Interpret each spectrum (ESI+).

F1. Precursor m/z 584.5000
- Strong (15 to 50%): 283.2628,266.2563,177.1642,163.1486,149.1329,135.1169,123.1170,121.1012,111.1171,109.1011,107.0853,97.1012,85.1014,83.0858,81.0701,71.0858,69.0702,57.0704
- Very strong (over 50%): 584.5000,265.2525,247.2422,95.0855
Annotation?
A weak lead: Cer 36:3;O2, C36H67NO3, [M+Na]+. This ion alone may not settle the call. (p = 0.56). tR 429 s.
Peaks:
  57.0704 C4H9+
  69.0702 C5H9+
  71.0858 C5H11+
  81.0701 C6H9+
  83.0858 C6H11+
  85.1014 C6H13+
  95.0855 C7H11+
  97.1012 C7H13+
  107.0853 C8H11+
  109.1011 C8H13+
  111.1171 C8H15+
  123.1170 C9H15+
  135.1169 C10H15+
  149.1329 C11H17+
  163.1486 C12H19+
  177.1642 C13H21+
  247.2422 C18H31+
  265.2525 C18H33O+
  283.2628 C18H35O2+
  584.5000 C36H67NNaO3+ (precursor)

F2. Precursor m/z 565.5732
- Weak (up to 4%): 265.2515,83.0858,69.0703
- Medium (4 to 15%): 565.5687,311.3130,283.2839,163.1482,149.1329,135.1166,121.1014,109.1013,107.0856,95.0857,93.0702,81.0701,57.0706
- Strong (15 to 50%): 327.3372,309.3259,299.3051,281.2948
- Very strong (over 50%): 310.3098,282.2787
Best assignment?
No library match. No formula scored well. By mass alone: 163.1482 C12H19+, 135.1166 C10H15+, 109.1013 C8H13+, 95.0857 C7H11+, 81.0701 C6H9+. tR 431 s.

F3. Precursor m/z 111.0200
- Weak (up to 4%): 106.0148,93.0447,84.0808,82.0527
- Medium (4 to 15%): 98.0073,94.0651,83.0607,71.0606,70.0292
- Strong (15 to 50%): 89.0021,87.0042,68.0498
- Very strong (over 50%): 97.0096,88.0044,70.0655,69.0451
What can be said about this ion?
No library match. No formula scored well. tR 430 s.

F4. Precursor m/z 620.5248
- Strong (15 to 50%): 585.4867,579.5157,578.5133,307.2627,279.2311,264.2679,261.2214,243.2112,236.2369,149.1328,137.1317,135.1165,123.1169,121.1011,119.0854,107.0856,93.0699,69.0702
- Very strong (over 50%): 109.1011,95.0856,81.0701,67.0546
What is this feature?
Ion formula probably C38H70NO5+. (p = 0.53). tR 430 s.
Peaks:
  67.0546 C5H7+
  69.0702 C5H9+
  81.0701 C6H9+
  93.0699 C7H9+
  95.0856 C7H11+
  107.0856 C8H11+
  109.1011 C8H13+
  119.0854 C9H11+
  123.1169 C9H15+
  135.1165 C10H15+
  137.1317 C10H17+
  149.1328 C11H17+
  236.2369 C16H30N+
  243.2112 C18H27+
  261.2214 C18H29O+
  264.2679 C18H34N+
  279.2311 C18H31O2+
  307.2627 C20H35O2+
  578.5133 C36H68NO4+ (C2H2O lost)
  585.4867 C38H65O4+ (H2O + NH3 lost)

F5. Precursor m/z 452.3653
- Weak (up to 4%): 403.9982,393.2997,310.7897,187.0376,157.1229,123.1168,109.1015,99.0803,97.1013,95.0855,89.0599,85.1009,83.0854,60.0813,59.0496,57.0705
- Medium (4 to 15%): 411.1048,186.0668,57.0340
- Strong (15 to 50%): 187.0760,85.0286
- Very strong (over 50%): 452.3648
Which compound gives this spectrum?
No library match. Formula candidates: C27H51NO2P+ 0.48. By mass alone: 109.1015 C8H13+, 97.1013 C7H13+, 95.0855 C7H11+, 89.0599 C4H9O2+, 85.0286 C4H5O2+, 57.0705 C4H9+, 57.0340 C3H5O+. tR 425 s.

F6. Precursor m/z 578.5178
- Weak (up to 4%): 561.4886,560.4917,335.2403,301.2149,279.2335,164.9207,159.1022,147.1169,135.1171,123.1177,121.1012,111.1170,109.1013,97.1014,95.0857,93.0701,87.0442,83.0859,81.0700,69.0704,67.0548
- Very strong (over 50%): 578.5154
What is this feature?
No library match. Formula candidates: C36H68NO4+ 0.53. The first would be C36H64O4 as [M+NH4]+. If C36H68NO4+: assigned ions: 561.4886 C36H65O4+, 301.2149 C20H29O2+, 279.2335 C18H31O2+, 159.1022 C8H15O3+, 147.1169 C11H15+, 135.1171 C10H15+, 123.1177 C9H15+, 111.1170 C8H15+, 109.1013 C8H13+, 97.1014 C7H13+, 95.0857 C7H11+, 93.0701 C7H9+, 87.0442 C4H7O2+, 83.0859 C6H11+, 81.0700 C6H9+, 69.0704 C5H9+, 67.0548 C5H7+. tR 425 s.

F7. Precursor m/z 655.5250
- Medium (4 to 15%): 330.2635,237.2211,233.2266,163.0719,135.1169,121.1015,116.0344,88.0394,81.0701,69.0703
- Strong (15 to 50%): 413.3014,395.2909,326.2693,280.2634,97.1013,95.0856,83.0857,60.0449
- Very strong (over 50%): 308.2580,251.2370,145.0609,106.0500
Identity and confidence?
Ion C37H71N2O7+, likely [M+H]+ of C37H70N2O7; structure open. (p = 1.00). tR 424 s.
Peaks:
  60.0449 C2H6NO+
  69.0703 C5H9+
  81.0701 C6H9+
  83.0857 C6H11+
  88.0394 C3H6NO2+
  95.0856 C7H11+
  97.1013 C7H13+
  106.0500 C3H8NO3+
  116.0344 C4H6NO3+
  135.1169 C10H15+
  145.0609 C5H9N2O3+
  163.0719 C5H11N2O4+
  233.2266 C17H29+
  237.2211 C16H29O+
  251.2370 C17H31O+
  280.2634 C18H34NO+
  308.2580 C19H34NO2+
  326.2693 C19H36NO3+
  330.2635 C18H36NO4+
  395.2909 C22H39N2O4+
  413.3014 C22H41N2O5+
Possible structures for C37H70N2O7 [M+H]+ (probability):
  CC(C)CCCCCCCCCCCC(=O)OC(CCCCCCCCCCCC(C)C)CC(=O)NCC(=O)NC(CO)C(=O)O 0.30
  NAGlySer 15:0/17:0, CCCCCCCCCCCCCCC(=O)OC(CCCCCCCC)CCCCCCCC(=O)NCC(=O)NC(CO)C(=O)O 0.03
  other 0.67

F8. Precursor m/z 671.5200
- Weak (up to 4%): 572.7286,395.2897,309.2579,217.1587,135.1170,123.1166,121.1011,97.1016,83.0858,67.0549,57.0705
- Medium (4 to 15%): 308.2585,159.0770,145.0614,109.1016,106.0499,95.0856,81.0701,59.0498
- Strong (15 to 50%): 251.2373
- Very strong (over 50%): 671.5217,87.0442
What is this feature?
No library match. No formula scored well. By mass alone: 135.1170 C10H15+, 123.1166 C9H15+, 109.1016 C8H13+, 106.0499 C3H8NO3+, 97.1016 C7H13+, 95.0856 C7H11+, 87.0442 C4H7O2+, 83.0858 C6H11+, 81.0701 C6H9+, 67.0549 C5H7+, 59.0498 C3H7O+, 57.0705 C4H9+. tR 427 s.

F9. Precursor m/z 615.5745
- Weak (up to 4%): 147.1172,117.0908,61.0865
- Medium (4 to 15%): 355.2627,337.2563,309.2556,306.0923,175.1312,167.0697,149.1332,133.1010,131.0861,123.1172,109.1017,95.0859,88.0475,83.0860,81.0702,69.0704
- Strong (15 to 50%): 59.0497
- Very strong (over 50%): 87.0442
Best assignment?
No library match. Formula candidates: C38H79O3S+ 0.81; C41H75O3+ 0.16. The first would be C38H78O3S as [M+H]+. If C38H79O3S+: peaks explained: 149.1332 C11H17+, 123.1172 C9H15+, 109.1017 C8H13+, 95.0859 C7H11+, 87.0442 C4H7O2+, 83.0860 C6H11+, 81.0702 C6H9+, 69.0704 C5H9+, 59.0497 C3H7O+. tR 428 s.

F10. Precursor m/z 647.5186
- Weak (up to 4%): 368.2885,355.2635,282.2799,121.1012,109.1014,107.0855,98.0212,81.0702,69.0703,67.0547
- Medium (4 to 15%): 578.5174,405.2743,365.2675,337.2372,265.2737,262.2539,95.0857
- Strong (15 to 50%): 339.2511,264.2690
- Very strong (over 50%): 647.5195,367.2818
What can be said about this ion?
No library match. Formula candidates: C35H71N2O8+ 0.15. By mass alone: 109.1014 C8H13+, 95.0857 C7H11+, 81.0702 C6H9+, 69.0703 C5H9+, 67.0547 C5H7+. tR 430 s.

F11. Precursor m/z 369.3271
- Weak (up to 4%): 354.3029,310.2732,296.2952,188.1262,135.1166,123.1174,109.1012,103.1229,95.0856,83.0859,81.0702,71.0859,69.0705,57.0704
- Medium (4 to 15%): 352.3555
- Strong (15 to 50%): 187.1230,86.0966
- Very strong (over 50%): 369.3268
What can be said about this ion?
Ion formula probably C25H41N2+. A better scan would help confirm this. (p = 0.76). tR 423 s.
Peaks:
  57.0704 C4H9+
  71.0859 C5H11+
  81.0702 C6H9+
  86.0966 C5H12N+
  95.0856 C7H11+
  103.1229 C5H15N2+
  109.1012 C8H13+
  187.1230 C12H15N2+ (C13H26 lost)
  354.3029 C24H38N2+•
  369.3268 C25H41N2+ (precursor)

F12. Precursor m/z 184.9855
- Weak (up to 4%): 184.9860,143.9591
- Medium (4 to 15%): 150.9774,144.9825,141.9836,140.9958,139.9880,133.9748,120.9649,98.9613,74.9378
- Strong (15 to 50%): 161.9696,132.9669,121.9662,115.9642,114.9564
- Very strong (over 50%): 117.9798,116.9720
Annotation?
Likely inorganic or metal-containing ion. (p = 0.80). tR 423 s.

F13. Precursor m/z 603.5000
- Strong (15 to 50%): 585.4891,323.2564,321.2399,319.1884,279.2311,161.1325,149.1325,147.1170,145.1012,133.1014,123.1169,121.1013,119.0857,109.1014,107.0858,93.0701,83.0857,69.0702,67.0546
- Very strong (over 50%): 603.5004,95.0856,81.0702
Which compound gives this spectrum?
Ion formula probably C38H67O5+. (p = 0.78). tR 427 s.
Peaks:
  67.0546 C5H7+
  69.0702 C5H9+
  81.0702 C6H9+
  83.0857 C6H11+
  93.0701 C7H9+
  95.0856 C7H11+
  107.0858 C8H11+
  109.1014 C8H13+
  119.0857 C9H11+
  123.1169 C9H15+
  145.1012 C11H13+
  147.1170 C11H15+
  149.1325 C11H17+
  161.1325 C12H17+
  279.2311 C18H31O2+
  323.2564 C20H35O3+
  585.4891 C38H65O4+ (H2O lost)
  603.5004 C38H67O5+ (precursor)

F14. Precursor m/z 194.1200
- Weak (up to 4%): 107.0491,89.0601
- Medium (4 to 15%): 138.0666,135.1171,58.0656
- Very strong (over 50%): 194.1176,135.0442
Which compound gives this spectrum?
Ion C11H16NO2+, likely [M+H]+ of C11H15NO2; structure open. (p = 0.85). tR 425 s.
Peaks:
  58.0656 C3H8N+ (C8H8O2 lost)
  107.0491 C7H7O+ (C4H9NO lost)
  135.0442 C8H7O2+ (C3H9N lost)
  135.1171 C10H15+ (CHNO2 lost)
  194.1176 C11H16NO2+ (precursor)
Possible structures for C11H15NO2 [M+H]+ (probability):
  Butyl 4-aminobenzoate, CCCCOC(=O)c1ccc(N)cc1 0.17
  pentyl pyridine-4-carboxylate, CCCCCOC(=O)c1ccncc1 0.04
  other 0.79

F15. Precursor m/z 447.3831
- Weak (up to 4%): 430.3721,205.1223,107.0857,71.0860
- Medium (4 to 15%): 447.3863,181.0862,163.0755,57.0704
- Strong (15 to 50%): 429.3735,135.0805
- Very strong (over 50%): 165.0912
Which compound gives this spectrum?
[M+H]+ of C29H50O3; a weak lead is Tocopherylquinone, CC1=C(C)C(=O)C(CCC(C)(O)CCCC(C)CCCC(C)CCCC(C)C)=C(C)C1=O or something close to it. Likely class: Prenol lipids. (p = 0.51). tR 424 s.
Peaks:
  57.0704 C4H9+
  135.0805 C9H11O+
  163.0755 C10H11O2+
  165.0912 C10H13O2+
  181.0862 C10H13O3+
  429.3735 C29H49O2+ (H2O lost)
  447.3863 C29H51O3+ (precursor)
Possible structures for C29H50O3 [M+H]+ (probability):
  Tocopherylquinone, CC1=C(C)C(=O)C(CCC(C)(O)CCCC(C)CCCC(C)CCCC(C)C)=C(C)C1=O 0.51
  CC1=C(C)C(=O)C2(CCC(C)CCCC(C)CCCC(C)CCCC(C)C)OC2(C)C1=O 0.06
  CC1=C(C)C2=C(CCC(C)(CCCC(C)CCCC(C)CCCC(C)C)O2)C(C)(O)C1=O 0.06
  Cc1c(O)c(C)c2c(c1CO)OC(C)(CCCC(C)CCCC(C)CCCC(C)C)CC2 0.05
  CC1=C(C)C(C)(O)C(=O)C2=C1OC(C)(CCCC(C)CCCC(C)CCCC(C)C)CC2 0.04
  other 0.28

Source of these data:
Instrument: Q Exactive
Run type: blank
Method: C18 positive ESI, Q Exactive
Study: Amerindians UrbanizationGradient
Accession: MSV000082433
